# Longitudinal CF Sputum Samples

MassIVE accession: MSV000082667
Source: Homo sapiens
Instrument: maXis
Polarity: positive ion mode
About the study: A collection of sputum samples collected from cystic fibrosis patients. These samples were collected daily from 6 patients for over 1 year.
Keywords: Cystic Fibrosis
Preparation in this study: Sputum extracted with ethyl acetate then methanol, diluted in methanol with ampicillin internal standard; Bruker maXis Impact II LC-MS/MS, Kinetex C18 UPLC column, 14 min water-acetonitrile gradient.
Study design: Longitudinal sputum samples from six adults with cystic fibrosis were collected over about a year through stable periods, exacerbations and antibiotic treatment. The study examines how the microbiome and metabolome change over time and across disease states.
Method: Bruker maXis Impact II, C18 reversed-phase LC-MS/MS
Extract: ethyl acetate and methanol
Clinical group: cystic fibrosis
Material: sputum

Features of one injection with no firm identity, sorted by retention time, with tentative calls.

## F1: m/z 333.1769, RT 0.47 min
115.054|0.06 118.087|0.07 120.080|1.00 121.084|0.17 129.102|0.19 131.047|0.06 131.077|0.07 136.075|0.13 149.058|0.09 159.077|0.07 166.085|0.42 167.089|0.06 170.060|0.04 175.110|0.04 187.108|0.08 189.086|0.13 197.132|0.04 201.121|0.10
Low-mass fragments fit 136.075 C8H10NO+, 120.080 C8H10N+.

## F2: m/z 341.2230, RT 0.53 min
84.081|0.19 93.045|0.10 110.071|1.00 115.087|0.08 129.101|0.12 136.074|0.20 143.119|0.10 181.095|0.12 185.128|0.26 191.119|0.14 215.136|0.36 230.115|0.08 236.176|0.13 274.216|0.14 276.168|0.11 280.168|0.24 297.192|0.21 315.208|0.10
Low-mass fragments fit 110.071 C5H8N3+, 84.081 C5H10N+.

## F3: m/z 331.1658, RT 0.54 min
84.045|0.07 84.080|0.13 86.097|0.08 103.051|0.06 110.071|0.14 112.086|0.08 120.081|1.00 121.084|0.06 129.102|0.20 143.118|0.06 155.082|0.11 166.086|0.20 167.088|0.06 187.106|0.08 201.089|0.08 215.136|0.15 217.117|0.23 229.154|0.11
Tentative composition C18H23N2O4+. A better scan would help confirm this. (p = 0.68).
Peak assignments: 84.045: C4H6NO+; 84.080: C5H10N+; 86.097: C5H12N+; 120.081: C8H10N+; 129.102: C6H13N2O+; 143.118: C7H15N2O+; 155.082: C7H11N2O2+; 166.086: C9H12NO2+; 217.117: C9H17N2O4+
Possible structures for C9H11NO2 [2M+H]+ (probability): Phenylalanine, NC(Cc1ccccc1)C(=O)O (0.30); not listed (0.70)
